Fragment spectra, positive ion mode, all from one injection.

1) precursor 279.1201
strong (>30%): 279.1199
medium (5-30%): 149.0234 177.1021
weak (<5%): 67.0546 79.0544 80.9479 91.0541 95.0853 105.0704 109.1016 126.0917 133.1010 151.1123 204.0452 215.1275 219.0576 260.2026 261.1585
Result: By mass alone: 151.1123 C10H15O+, 133.1010 C10H13+, 109.1016 C8H13+, 105.0704 C8H9+, 95.0853 C7H11+, 91.0541 C7H7+, 79.0544 C6H7+, 67.0546 C5H7+. Often a marker: 91.0541 (benzyl or tropylium); isomers are possible. RT = 3.8 min

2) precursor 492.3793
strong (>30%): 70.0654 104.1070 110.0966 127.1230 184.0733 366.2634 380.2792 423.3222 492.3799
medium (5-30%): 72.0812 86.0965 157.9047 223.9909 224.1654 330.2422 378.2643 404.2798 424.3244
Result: By mass alone: 127.1230 C7H15N2+, 110.0966 C7H12N+, 104.1070 C5H14NO+, 86.0965 C5H12N+, 72.0812 C4H10N+, 70.0654 C4H8N+. Often a marker: 104.1070 (choline), 70.0654 (proline immonium); isomers are possible. RT = 3.8 min

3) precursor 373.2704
strong (>30%): 355.2611 [C19H35N2O4+ loss of H2O] 373.2715 [C19H37N2O5+ precursor]
medium (5-30%): 62.0605 [C2H8NO+] 69.0702 [C5H9+] 79.0545 [C6H7+] 81.0701 [C6H9+] 83.0858 [C6H11+] 86.0966 [C5H12N+] 104.1070 [C5H14NO+] 107.0854 [C8H11+] 111.0807 [C7H11O+] 143.0707 [C7H11O3+] 183.1493 [C10H19N2O+] 255.1706 [C13H23N2O3+] 293.2103 [C18H29O3+ loss of CH8N2O2] 333.0633 339.1779 340.2221
Result: Best ion formula, uncertain: C19H37N2O5+. May be an in-source fragment. Estimated probability 0.53. RT = 3.8 min

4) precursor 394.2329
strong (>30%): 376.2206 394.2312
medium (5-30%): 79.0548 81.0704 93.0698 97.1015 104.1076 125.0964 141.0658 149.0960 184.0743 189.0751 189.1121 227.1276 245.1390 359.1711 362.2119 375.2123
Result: By mass alone: 141.0658 C6H9N2O2+, 125.0964 C8H13O+, 104.1076 C5H14NO+, 97.1015 C7H13+, 93.0698 C7H9+, 81.0704 C6H9+, 79.0548 C6H7+. RT = 3.8 min

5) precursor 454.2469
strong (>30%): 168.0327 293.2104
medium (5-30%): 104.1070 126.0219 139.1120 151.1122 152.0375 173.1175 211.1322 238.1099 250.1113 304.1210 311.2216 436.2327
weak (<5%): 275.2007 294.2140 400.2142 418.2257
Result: By mass alone: 173.1175 C9H17O3+, 151.1122 C10H15O+, 139.1120 C9H15O+, 104.1070 C5H14NO+. RT = 3.8 min

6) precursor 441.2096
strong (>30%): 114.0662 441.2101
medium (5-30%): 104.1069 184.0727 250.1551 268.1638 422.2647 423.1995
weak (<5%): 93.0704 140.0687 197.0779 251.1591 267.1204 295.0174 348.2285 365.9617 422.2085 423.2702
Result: Candidate ion formulas, none certain: C18H29N6O7+ 0.25. Neutral losses: H2O to 423.1995. By mass alone: 114.0662 C4H8N3O+, 104.1069 C5H14NO+, 93.0704 C7H9+. Often a marker: 104.1069 (choline); isomers are possible. RT = 3.8 min

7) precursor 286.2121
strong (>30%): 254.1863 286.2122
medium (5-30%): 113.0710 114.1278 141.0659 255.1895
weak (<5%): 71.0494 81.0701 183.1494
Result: Candidate ion formulas, none certain: C14H28N3O3+ 0.78. If right, neutral C14H27N3O3, [M+H]+. Assuming C14H28N3O3+: assigned ions: 254.1863 C13H24N3O2+, 141.0659 C6H9N2O2+, 114.1278 C7H16N+, 113.0710 C5H9N2O+. Neutral losses: CH4O to 254.1863. RT = 3.8 min

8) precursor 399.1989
strong (>30%): 399.1975 [C18H32NaO8+ precursor]
medium (5-30%): 71.0858 [C5H11+] 104.1070 111.0439 [C6H7O2+] 129.0543 [C6H9O3+] 183.0631 [C7H12NaO4+] 197.0779 [C8H14NaO4+] 382.2045
weak (<5%): 57.0703 [C4H9+] 81.0700 [C6H9+] 101.0598 [C5H9O2+] 119.0857 [C9H11+] 125.0962 [C8H13O+] 147.0649 [C6H11O4+] 184.0731 [C9H12O4+•] 203.1286 [C10H19O4+] 217.1437 [C11H21O4+] 239.1255 [C11H20NaO4+]
Result: Best ion formula, uncertain: C18H32NaO8+. Estimated probability 0.55. RT = 3.8 min

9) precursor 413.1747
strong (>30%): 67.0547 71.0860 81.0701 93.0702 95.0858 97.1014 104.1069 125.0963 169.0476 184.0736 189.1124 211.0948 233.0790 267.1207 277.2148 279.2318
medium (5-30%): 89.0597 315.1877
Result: By mass alone: 125.0963 C8H13O+, 104.1069 C5H14NO+, 97.1014 C7H13+, 95.0858 C7H11+, 93.0702 C7H9+, 89.0597 C4H9O2+, 81.0701 C6H9+, 71.0860 C5H11+, 67.0547 C5H7+. Often a marker: 104.1069 (choline), 89.0597 (polyethylene glycol unit); isomers are possible. RT = 3.8 min

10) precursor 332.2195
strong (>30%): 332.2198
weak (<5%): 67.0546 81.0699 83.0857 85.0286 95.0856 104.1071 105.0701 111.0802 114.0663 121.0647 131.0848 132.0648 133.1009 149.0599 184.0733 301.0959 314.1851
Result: By mass alone: 133.1009 C10H13+, 132.0648 C5H10NO3+, 131.0848 C10H11+, 105.0701 C8H9+, 104.1071 C5H14NO+, 95.0856 C7H11+, 85.0286 C4H5O2+, 83.0857 C6H11+, 81.0699 C6H9+, 67.0546 C5H7+. Often a marker: 104.1071 (choline); isomers are possible. RT = 3.8 min

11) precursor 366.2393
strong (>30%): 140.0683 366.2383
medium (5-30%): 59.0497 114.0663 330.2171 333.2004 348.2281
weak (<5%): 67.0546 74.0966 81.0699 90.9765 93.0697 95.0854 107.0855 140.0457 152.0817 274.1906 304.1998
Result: Neutral losses: H2O to 348.2281. By mass alone: 152.0817 C7H10N3O+, 114.0663 C4H8N3O+, 95.0854 C7H11+, 93.0697 C7H9+, 81.0699 C6H9+, 74.0966 C4H12N+, 67.0546 C5H7+, 59.0497 C3H7O+. RT = 3.8 min

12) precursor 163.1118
strong (>30%): 93.0700 [C7H9+ loss of C4H6O] 107.0856 [C8H11+ loss of C3H4O] 116.9662 135.1169 [C10H15+ loss of CO] 139.9823 140.0300 145.1014 [C11H13+ loss of H2O] 163.1120 [C11H15O+ precursor]
medium (5-30%): 79.0544 [C6H7+ loss of C5H8O] 80.9452 81.0702 [C6H9+ loss of C5H6O] 95.0857 [C7H11+ loss of C4H4O] 100.0245 105.0701 [C8H9+ loss of C3H6O] 117.0700 [C9H9+ loss of C2H6O] 119.0856 [C9H11+ loss of C2H4O] 121.0650 [C8H9O+ loss of C3H6] 121.1012 [C9H13+ loss of C2H2O]
Result: Ion formula C11H15O+; adduct and structure open. Estimated probability 1.00. RT = 3.8 min

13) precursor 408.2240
strong (>30%): 125.0963 [C8H13O+] 189.1120 [C9H17O4+] 203.0914 [C9H15O5+] 227.1280 [C12H19O4+] 245.1383 [C12H21O5+] 373.1863 [C18H29O8+ loss of H2O + NH3]
medium (5-30%): 55.0548 [C4H7+] 83.0859 [C6H11+] 97.1013 [C7H13+] 101.0596 [C5H9O2+] 107.0857 [C8H11+] 111.0441 [C6H7O2+] 129.0547 [C6H9O3+] 147.0655 [C6H11O4+] 171.1020 [C9H15O3+] 185.0810 [C9H13O4+] 228.1315 374.1902
Result: Best ion formula, uncertain: C18H34NO9+. RT = 3.9 min

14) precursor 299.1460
strong (>30%): 57.0704 [C4H9+] 299.1456 [C13H24NaO6+ precursor]
medium (5-30%): 55.0547 [C4H7+] 83.0857 [C6H11+] 101.0962 [C6H13O+] 126.0217 199.0733 229.0741 247.0849
weak (<5%): 69.0703 [C5H9+] 81.0699 [C6H9+] 95.0855 [C7H11+] 98.9837 109.1010 [C8H13+] 184.0726 230.0799 238.1791 248.0884
Result: C13H24NaO6+; most likely C13H24O6 as [M+Na]+. No structure assigned. This ion alone may not settle the call. Estimated probability 0.82. RT = 3.9 min

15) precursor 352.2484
strong (>30%): 352.2504 [C20H34NO4+ precursor]
medium (5-30%): 290.2107 [C18H28NO2+ loss of C2H6O2] 308.2206 [C18H30NO3+ loss of C2H4O] 334.2075
weak (<5%): 55.0548 [C4H7+] 81.0699 [C6H9+] 93.0702 [C7H9+] 101.0599 [C5H9O2+] 105.0704 [C8H9+] 111.0442 [C6H7O2+] 119.0858 [C9H11+] 129.0548 [C6H9O3+] 181.0864 [C10H13O3+] 184.0736 [C9H12O4+•] 217.0822 278.1868 [C17H26O3+•] 316.2021 334.2457
Result: Best ion formula, uncertain: C20H34NO4+. Estimated probability 0.84. RT = 3.9 min

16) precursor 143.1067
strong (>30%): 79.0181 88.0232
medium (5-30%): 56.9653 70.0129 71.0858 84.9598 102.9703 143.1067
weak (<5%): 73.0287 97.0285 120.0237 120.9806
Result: Best ion formula, uncertain: C8H15O2+. May be an in-source fragment. Some main peaks are unassigned, so the spectrum may be mixed. RT = 3.9 min

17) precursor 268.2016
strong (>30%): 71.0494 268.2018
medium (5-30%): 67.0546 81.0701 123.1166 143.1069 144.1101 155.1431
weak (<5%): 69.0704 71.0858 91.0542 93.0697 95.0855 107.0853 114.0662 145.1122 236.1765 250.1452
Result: By mass alone: 143.1069 C8H15O2+, 123.1166 C9H15+, 95.0855 C7H11+, 81.0701 C6H9+, 71.0494 C4H7O+, 69.0704 C5H9+, 67.0546 C5H7+. RT = 3.9 min

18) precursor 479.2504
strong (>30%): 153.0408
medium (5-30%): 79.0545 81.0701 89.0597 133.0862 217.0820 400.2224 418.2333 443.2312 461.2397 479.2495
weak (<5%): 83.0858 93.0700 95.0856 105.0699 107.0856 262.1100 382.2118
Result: Candidate ion formulas, none certain: C23H35N4O7+ 0.42. Neutral losses: H2O to 461.2397. By mass alone: 133.0862 C6H13O3+, 89.0597 C4H9O2+, 81.0701 C6H9+, 79.0545 C6H7+. RT = 3.9 min

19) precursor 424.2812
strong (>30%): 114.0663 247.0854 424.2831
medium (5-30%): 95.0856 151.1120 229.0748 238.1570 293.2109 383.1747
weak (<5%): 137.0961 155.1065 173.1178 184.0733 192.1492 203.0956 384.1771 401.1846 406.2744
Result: By mass alone: 151.1120 C10H15O+, 114.0663 C4H8N3O+, 95.0856 C7H11+. RT = 3.9 min

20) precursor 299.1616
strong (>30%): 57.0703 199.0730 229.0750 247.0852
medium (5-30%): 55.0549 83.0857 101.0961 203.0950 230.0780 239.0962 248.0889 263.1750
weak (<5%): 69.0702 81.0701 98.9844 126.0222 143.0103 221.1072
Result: Best ion formula, uncertain: C12H28O6P+. RT = 3.9 min

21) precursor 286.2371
strong (>30%): 114.1278 [C7H16N+] 154.1227 [C9H16NO+] 172.1333 [C9H18NO2+]
medium (5-30%): 81.0701 [C6H9+] 95.0856 [C7H11+] 100.1123 [C6H14N+] 109.1015 [C8H13+] 233.1546 254.1868 286.2380 [C16H32NO3+ precursor]
weak (<5%): 67.0547 99.0810 101.0595 [C5H9O2+] 107.0855 137.0961 141.0666 173.1367 215.1441
Result: C16H32NO3+; most likely C16H31NO3 as [M+H]+. No structure assigned. Estimated probability 0.70. RT = 3.9 min

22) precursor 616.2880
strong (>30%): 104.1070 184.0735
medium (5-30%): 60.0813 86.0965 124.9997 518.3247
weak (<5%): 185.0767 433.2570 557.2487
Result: By mass alone: 104.1070 C5H14NO+, 86.0965 C5H12N+, 60.0813 C3H10N+. Often a marker: 104.1070 (choline); isomers are possible. RT = 3.9 min

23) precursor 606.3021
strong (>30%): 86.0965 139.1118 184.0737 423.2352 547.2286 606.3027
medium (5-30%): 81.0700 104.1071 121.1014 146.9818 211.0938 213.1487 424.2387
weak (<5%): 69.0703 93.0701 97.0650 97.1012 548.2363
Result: Neutral losses: C3H9N to 547.2286. By mass alone: 121.1014 C9H13+, 104.1071 C5H14NO+, 86.0965 C5H12N+, 81.0700 C6H9+. Often a marker: 104.1071 (choline); isomers are possible. RT = 3.9 min

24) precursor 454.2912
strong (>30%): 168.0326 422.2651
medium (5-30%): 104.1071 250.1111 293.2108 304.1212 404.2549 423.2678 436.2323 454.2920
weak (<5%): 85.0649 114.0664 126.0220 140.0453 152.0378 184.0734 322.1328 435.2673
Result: Neutral losses: CH4O to 422.2651. By mass alone: 104.1071 C5H14NO+. RT = 4.0 min

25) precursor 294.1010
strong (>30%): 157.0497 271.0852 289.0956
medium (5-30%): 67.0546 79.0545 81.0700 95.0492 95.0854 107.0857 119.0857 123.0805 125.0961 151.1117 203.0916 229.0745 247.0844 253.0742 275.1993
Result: By mass alone: 123.0805 C8H11O+, 119.0857 C9H11+, 107.0857 C8H11+, 95.0854 C7H11+, 95.0492 C6H7O+, 81.0700 C6H9+, 79.0545 C6H7+, 67.0546 C5H7+. RT = 4.0 min
